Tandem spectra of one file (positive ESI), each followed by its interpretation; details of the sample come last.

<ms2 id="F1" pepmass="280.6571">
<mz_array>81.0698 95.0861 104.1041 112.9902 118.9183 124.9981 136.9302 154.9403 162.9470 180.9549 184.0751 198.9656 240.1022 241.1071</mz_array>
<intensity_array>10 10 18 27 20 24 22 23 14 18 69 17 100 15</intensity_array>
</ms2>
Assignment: Likely inorganic or metal-containing ion. A better scan would help confirm this. (p = 0.58). RT 7.7 min.

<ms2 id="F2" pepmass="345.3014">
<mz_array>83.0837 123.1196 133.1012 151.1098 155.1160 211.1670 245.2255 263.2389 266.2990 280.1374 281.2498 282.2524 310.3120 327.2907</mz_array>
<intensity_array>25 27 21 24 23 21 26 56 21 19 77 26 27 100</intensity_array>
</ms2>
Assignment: Ion formula C20H41O4+; adduct and structure open. Some main peaks are unassigned, so the spectrum may be mixed. RT 7.7 min.

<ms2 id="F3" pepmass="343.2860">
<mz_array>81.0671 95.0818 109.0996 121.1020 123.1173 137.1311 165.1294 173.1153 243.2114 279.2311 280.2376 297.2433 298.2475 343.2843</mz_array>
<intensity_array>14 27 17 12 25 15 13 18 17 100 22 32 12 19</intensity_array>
<ion>"" "" "" "C9H13+" "C9H15+" "C10H17+" "" "" "C18H27+ loss of C2H12O4" "C18H31O2+ loss of C2H8O2" "" "C18H33O3+ loss of C2H6O" "" "C20H39O4+ (precursor)"</ion>
</ms2>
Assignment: C20H39O4+; most likely C20H38O4 as [M+H]+. No structure assigned. Class: Fatty Acyls. (p = 0.79). RT 7.9 min.

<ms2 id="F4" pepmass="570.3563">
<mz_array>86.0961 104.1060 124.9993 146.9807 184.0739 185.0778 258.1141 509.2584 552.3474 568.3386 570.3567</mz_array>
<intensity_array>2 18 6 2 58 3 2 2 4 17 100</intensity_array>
<ion>"" "C5H14NO+" "C2H6O4P+" "" "C5H15NO4P+" "" "" "" "C30H51NO6P+ loss of H2O" "" "C30H53NO7P+ (precursor)"</ion>
</ms2>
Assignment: C30H53NO7P+; most likely C30H52NO7P as [M+H]+. No structure assigned. Class: Glycerophospholipids. (p = 0.94). RT 7.6 min.

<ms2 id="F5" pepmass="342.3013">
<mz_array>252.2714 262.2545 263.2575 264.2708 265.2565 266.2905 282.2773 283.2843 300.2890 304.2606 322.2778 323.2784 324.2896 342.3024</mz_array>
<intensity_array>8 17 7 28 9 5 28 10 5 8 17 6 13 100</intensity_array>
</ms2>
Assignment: Ion formula C20H40NO3+; adduct and structure open. A better scan would help confirm this. RT 7.8 min.

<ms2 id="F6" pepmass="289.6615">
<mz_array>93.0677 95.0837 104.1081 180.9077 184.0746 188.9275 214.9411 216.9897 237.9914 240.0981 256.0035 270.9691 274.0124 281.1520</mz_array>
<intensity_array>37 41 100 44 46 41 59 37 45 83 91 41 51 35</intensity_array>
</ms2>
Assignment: No confident match or formula. RT 7.9 min.

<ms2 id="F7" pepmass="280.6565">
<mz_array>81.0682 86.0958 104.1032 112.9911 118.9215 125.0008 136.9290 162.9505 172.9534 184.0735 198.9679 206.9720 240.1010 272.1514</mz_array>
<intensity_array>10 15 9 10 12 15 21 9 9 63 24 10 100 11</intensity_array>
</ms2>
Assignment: Likely inorganic or metal-containing ion. A better scan would help confirm this. (p = 0.72). RT 7.7 min.

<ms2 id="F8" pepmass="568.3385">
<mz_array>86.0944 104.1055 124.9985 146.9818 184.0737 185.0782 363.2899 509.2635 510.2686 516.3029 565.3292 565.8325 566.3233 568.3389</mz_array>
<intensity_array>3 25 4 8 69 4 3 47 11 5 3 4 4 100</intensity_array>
<ion>"" "C5H14NO+" "" "C2H5NaO4P+" "" "" "C23H39O3+" "C25H43NaO7P+ loss of C3H9N" "" "C24H48NNaO7P+ loss of C4H4" "" "" "" "C28H52NNaO7P+ (precursor)"</ion>
</ms2>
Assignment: Best ion formula, uncertain: C28H52NNaO7P+. Class: Glycerophospholipids. (p = 0.77). RT 7.7 min.

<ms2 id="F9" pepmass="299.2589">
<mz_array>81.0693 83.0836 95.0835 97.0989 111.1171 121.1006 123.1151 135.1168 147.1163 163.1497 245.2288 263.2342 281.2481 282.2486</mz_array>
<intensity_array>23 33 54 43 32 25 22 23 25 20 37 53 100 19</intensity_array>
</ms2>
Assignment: Ion formula C18H35O3+; adduct and structure open. A better scan would help confirm this. RT 7.8 min.

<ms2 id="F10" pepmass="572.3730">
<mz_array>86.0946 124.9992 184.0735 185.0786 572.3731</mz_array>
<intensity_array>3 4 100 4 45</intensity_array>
<ion>"" "C2H6O4P+" "C5H15NO4P+" "" "C30H55NO7P+ (precursor)"</ion>
</ms2>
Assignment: A weak lead: LPC 22:4, C30H54NO7P, [M+H]+. (p = 0.51). RT 7.9 min.

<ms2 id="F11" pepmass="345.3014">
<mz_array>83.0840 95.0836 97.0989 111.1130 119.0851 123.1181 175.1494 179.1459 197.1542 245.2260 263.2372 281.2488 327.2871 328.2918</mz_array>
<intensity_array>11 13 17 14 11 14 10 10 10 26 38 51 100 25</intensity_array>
<ion>"" "" "" "" "C9H11+" "C9H15+" "C13H19+ loss of C7H22O4" "" "" "C18H29+ loss of C2H12O4" "C18H31O+ loss of C2H10O3" "C18H33O2+ loss of C2H8O2" "C20H39O3+ loss of H2O" ""</ion>
</ms2>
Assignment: Ion formula C20H41O4+; adduct and structure open. A better scan would help confirm this. (p = 0.96). RT 7.7 min.

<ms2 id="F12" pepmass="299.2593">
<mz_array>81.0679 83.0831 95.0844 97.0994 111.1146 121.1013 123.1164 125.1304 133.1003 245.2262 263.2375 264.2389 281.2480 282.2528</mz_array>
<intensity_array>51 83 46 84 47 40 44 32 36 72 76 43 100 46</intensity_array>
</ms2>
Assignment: Ion formula C18H35O3+; adduct and structure open. RT 7.8 min.

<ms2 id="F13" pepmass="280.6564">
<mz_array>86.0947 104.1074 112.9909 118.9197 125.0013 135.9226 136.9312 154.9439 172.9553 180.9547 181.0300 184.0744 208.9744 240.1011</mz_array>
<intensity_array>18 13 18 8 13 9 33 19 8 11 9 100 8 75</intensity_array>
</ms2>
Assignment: Likely inorganic or metal-containing ion. A better scan would help confirm this. (p = 0.73). RT 7.7 min.

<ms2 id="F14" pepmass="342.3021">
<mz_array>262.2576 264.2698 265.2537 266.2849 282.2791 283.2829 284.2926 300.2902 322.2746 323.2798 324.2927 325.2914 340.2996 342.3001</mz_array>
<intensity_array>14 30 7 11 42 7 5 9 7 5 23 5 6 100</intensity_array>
<ion>"" "C18H34N+ loss of C2H6O3" "C18H33O+ loss of C2H7NO2" "C18H36N+ loss of C2H4O3" "C18H36NO+ loss of C2H4O2" "" "C18H38NO+ loss of C2H2O2" "C18H38NO2+ loss of C2H2O" "" "" "" "" "" "C20H40NO3+ (precursor)"</ion>
</ms2>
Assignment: C20H40NO3+; most likely C20H39NO3 as [M+H]+. No structure assigned. (p = 0.72). RT 7.7 min.

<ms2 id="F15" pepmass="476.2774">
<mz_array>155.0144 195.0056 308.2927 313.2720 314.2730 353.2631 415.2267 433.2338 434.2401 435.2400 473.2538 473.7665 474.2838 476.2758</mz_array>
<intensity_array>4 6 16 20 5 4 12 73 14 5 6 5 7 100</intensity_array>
<ion>"" "" "" "C19H37O3+ loss of C2H7NNaO4P" "" "C19H38NaO4+ loss of C2H6NO3P" "" "C19H39NaO7P+ loss of C2H5N" "" "" "" "" "" "C21H44NNaO7P+ (precursor)"</ion>
</ms2>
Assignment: Probably LPE 16:0, C21H44NO7P, as [M+Na]+. (p = 0.79). RT 7.5 min.

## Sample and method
Species: Mus musculus
Mass spectrometer: maXis
Preparation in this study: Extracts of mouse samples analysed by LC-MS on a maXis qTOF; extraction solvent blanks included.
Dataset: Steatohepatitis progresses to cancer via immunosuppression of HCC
